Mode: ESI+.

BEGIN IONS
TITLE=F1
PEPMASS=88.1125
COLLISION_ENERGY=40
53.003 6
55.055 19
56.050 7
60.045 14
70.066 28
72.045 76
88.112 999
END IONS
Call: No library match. No formula scored well. Retention time: 6.2 min.

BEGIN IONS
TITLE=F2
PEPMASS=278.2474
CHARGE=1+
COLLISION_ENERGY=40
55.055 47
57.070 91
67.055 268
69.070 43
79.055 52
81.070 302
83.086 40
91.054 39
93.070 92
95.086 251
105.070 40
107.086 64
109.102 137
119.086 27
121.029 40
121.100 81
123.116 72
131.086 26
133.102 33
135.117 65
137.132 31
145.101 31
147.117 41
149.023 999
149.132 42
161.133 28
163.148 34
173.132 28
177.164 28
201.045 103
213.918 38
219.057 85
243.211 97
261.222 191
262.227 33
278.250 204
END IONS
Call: Ion formula probably C18H32NO+. (p = 0.88). Retention time: 6.2 min.
Assigned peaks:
55.055 C4H7+
57.070 C4H9+
67.055 C5H7+
69.070 C5H9+
79.055 C6H7+
81.070 C6H9+
93.070 C7H9+
95.086 C7H11+
105.070 C8H9+
107.086 C8H11+
109.102 C8H13+
121.100 C9H13+
123.116 C9H15+
135.117 C10H15+
147.117 C11H15+
149.132 C11H17+
243.211 C18H27+ (H2O + NH3 lost)
261.222 C18H29O+ (NH3 lost)
278.250 C18H32NO+ precursor

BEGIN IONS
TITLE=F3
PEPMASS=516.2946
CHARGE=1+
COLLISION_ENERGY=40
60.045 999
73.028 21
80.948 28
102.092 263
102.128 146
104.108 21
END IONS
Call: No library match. Formula candidates: C29H42NO7+ (87% of fragment height). Under C29H42NO7+: peaks explained: 102.128 C6H16N+, 102.092 C5H12NO+, 60.045 C2H6NO+. Retention time: 6.2 min.

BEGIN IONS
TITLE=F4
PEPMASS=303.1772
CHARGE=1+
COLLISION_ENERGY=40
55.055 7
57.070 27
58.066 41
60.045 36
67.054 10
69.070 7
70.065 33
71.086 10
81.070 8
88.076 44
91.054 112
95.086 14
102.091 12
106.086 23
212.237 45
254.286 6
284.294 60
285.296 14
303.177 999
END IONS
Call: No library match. No formula scored well. By mass alone: 106.086 C4H12NO2+, 102.091 C5H12NO+, 95.086 C7H11+, 91.054 C7H7+, 88.076 C4H10NO+, 81.070 C6H9+, 71.086 C5H11+, 70.065 C4H8N+, 69.070 C5H9+, 67.054 C5H7+, 60.045 C2H6NO+, 58.066 C3H8N+, 57.070 C4H9+, 55.055 C4H7+. Commonly read as 91.054 (benzyl or tropylium), 70.065 (proline immonium), though other structures fit. Retention time: 6.2 min.

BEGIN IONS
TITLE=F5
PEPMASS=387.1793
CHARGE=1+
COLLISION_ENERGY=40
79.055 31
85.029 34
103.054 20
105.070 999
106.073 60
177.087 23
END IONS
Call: [M+H]+ of C22H26O6; best candidate, uncertain: Cc1ccc(C2OC3COC(c4ccc(C)cc4)OC3C(C(O)CO)O2)cc1. (p = 0.59). Retention time: 6.2 min.
Assigned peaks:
105.070 C8H9+
Chance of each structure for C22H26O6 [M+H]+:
Cc1ccc(C2OC3COC(c4ccc(C)cc4)OC3C(C(O)CO)O2)cc1: 59%
none of these: 41%

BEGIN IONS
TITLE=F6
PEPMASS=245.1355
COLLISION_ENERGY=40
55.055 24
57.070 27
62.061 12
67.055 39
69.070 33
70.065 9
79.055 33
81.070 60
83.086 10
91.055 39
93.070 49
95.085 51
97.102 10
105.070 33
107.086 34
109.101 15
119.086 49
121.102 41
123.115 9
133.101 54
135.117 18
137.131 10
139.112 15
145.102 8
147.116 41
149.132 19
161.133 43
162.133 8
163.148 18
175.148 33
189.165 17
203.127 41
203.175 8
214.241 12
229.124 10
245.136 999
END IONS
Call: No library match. No formula scored well. By mass alone: 161.133 C12H17+, 147.116 C11H15+, 145.102 C11H13+, 135.117 C10H15+, 121.102 C9H13+, 119.086 C9H11+, 109.101 C8H13+, 107.086 C8H11+, 105.070 C8H9+, 95.085 C7H11+, 93.070 C7H9+, 91.055 C7H7+, 83.086 C6H11+, 81.070 C6H9+, 70.065 C4H8N+, 69.070 C5H9+, 62.061 C2H8NO+, 57.070 C4H9+, 55.055 C4H7+. Commonly read as 91.055 (benzyl or tropylium), 70.065 (proline immonium), though other structures fit. Retention time: 6.2 min.

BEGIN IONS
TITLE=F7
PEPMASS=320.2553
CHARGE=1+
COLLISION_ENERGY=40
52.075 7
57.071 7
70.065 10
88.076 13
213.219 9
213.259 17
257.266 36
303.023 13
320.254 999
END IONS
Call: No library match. No formula scored well. By mass alone: 88.076 C4H10NO+, 70.065 C4H8N+. Commonly read as 70.065 (proline immonium), though other structures fit. Retention time: 6.2 min.

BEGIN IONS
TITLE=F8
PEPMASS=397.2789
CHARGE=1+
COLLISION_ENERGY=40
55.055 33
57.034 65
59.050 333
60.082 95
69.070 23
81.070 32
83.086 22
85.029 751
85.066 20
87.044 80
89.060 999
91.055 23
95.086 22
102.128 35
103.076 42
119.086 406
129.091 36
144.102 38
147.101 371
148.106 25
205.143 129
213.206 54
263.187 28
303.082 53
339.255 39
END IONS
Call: Ion formula probably C19H41O8+. (p = 0.76). Retention time: 6.2 min.
Assigned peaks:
57.034 C3H5O+
59.050 C3H7O+
85.029 C4H5O2+
87.044 C4H7O2+
89.060 C4H9O2+
103.076 C5H11O2+
119.086 C9H11+
147.101 C7H15O3+
205.143 C10H21O4+
Chance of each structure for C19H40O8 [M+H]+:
CC(CO)OCC(C)OCC(C)OCC(C)OCC(C)OCCOCCO (in silico): 7%
COCC(O)COC(C)COC(C)COC(C)COC(C)COC(C)CO: 5%
none of these: 88%

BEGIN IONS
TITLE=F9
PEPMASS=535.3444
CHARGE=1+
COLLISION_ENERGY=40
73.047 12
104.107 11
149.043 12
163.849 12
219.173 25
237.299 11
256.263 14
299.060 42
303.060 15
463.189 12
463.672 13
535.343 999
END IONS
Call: Reads as siloxane background ion. (p = 0.95). Retention time: 6.2 min.

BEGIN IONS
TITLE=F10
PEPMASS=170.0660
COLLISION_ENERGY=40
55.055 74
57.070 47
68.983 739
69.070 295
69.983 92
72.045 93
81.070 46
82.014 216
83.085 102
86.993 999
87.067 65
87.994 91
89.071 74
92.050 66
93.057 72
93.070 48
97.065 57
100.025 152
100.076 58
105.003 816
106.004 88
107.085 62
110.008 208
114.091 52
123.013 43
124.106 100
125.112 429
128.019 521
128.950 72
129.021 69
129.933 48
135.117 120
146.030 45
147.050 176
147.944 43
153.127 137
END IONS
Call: Probably not a sample metabolite as such: magnesium adduct ion, MgC6H12NO3+. (p = 0.84). Retention time: 6.2 min.

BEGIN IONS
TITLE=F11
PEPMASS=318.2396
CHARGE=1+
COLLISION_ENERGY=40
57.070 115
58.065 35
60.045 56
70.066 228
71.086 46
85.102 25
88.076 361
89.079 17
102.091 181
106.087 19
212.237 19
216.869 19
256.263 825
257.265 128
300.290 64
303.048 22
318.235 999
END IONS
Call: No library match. No formula scored well. By mass alone: 102.091 C5H12NO+, 88.076 C4H10NO+, 71.086 C5H11+, 70.066 C4H8N+, 60.045 C2H6NO+, 57.070 C4H9+. Commonly read as 70.066 (proline immonium), though other structures fit. The spectrum may be mixed. Retention time: 6.2 min.

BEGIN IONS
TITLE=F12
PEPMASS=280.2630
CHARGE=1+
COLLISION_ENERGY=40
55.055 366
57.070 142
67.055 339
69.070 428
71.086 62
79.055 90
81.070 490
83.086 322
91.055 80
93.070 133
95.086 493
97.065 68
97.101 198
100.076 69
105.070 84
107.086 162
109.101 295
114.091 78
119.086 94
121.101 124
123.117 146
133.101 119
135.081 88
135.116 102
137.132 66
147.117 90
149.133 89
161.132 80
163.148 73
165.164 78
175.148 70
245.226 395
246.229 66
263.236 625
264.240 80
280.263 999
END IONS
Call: A weak lead: FA 18:2 amide, C18H33NO, [M+H]+. (p = 0.66). Retention time: 6.2 min.
Assigned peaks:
55.055 C4H7+
57.070 C4H9+
67.055 C5H7+
69.070 C5H9+
71.086 C5H11+
79.055 C6H7+
81.070 C6H9+
83.086 C6H11+
91.055 C7H7+
93.070 C7H9+
95.086 C7H11+
97.065 C6H9O+
97.101 C7H13+
100.076 C5H10NO+
105.070 C8H9+
107.086 C8H11+
109.101 C8H13+
114.091 C6H12NO+
119.086 C9H11+
121.101 C9H13+
123.117 C9H15+
133.101 C10H13+
135.081 C9H11O+
135.116 C10H15+
137.132 C10H17+
147.117 C11H15+
149.133 C11H17+
163.148 C12H19+
165.164 C12H21+
245.226 C18H29+ (H2O + NH3 lost)
263.236 C18H31O+ (NH3 lost)
280.263 C18H34NO+ precursor

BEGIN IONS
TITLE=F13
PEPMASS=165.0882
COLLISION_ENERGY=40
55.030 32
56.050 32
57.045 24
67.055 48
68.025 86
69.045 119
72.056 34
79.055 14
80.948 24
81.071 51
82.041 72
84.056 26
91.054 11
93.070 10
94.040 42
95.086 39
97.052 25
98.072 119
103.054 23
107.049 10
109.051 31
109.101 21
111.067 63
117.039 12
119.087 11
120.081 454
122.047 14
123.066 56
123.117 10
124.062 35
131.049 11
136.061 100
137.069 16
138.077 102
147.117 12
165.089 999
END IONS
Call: Ion formula probably C6H9N6+. This spectrum alone may not be enough to confirm it. (p = 0.83). Retention time: 6.2 min.
Assigned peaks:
55.030 C2H3N2+
56.050 C3H6N+
57.045 C2H5N2+
69.045 C3H5N2+ (C3H4N4 lost)
82.041 C3H4N3+ (C3H5N3 lost)
84.056 C3H6N3+ (C3H3N3 lost)
94.040 C4H4N3+ (C2H5N3 lost)
98.072 C4H8N3+ (C2HN3 lost)
109.051 C4H5N4+ (C2H4N2 lost)
111.067 C4H7N4+ (C2H2N2 lost)
123.066 C5H7N4+ (CH2N2 lost)
136.061 C5H6N5+ (CH3N lost)
138.077 C5H8N5+ (HCN lost)
165.089 C6H9N6+ precursor

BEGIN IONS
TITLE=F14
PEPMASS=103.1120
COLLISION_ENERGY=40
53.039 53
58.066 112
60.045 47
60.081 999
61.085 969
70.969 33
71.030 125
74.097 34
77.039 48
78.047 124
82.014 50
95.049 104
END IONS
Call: Ion formula probably C6H15O+. This ion alone may not settle the call. The spectrum may be mixed. Retention time: 6.2 min.

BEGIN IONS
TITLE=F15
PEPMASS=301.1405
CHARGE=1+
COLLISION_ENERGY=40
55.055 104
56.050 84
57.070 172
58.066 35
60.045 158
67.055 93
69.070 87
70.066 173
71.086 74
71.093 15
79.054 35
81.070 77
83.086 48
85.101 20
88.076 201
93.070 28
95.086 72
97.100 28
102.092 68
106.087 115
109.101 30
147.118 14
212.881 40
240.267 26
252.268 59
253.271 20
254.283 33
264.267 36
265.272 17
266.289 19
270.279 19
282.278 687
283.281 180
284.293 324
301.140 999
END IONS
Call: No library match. No formula scored well. By mass alone: 106.087 C4H12NO2+, 102.092 C5H12NO+, 95.086 C7H11+, 88.076 C4H10NO+, 83.086 C6H11+, 81.070 C6H9+, 79.054 C6H7+, 70.066 C4H8N+, 69.070 C5H9+, 60.045 C2H6NO+, 58.066 C3H8N+, 57.070 C4H9+, 56.050 C3H6N+, 55.055 C4H7+. Commonly read as 70.066 (proline immonium), though other structures fit. Retention time: 6.2 min.

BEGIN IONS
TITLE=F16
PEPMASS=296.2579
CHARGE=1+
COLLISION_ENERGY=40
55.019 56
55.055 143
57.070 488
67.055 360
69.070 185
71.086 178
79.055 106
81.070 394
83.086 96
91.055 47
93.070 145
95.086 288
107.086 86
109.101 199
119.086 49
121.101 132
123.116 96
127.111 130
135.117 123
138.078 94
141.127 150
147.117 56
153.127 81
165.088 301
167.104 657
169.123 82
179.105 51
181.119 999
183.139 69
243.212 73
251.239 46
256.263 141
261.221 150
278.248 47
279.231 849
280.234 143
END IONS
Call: The ion is C18H34NO2+. (p = 0.98). Retention time: 6.2 min.
Assigned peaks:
55.019 C3H3O+
55.055 C4H7+
57.070 C4H9+
67.055 C5H7+
69.070 C5H9+
71.086 C5H11+
79.055 C6H7+
81.070 C6H9+
83.086 C6H11+
91.055 C7H7+
93.070 C7H9+
95.086 C7H11+
107.086 C8H11+
109.101 C8H13+
119.086 C9H11+
121.101 C9H13+
123.116 C9H15+
127.111 C8H15O+
135.117 C10H15+
141.127 C9H17O+
147.117 C11H15+
153.127 C10H17O+
169.123 C10H17O2+
183.139 C11H19O2+
261.221 C18H29O+ (H2O + NH3 lost)
278.248 C18H32NO+ (H2O lost)
279.231 C18H31O2+ (NH3 lost)

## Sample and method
Sample origin: Homo sapiens
Acquired on: Thermo Q Exactive HF-X Orbitrap
Material: gastric cancer cells
Strain: SNU-668 Erastin-resistant
Method: positive ion mode
Genotype: non-targeting control shRNA
Sample metadata: treatment: Control; sample source: NC5
Title: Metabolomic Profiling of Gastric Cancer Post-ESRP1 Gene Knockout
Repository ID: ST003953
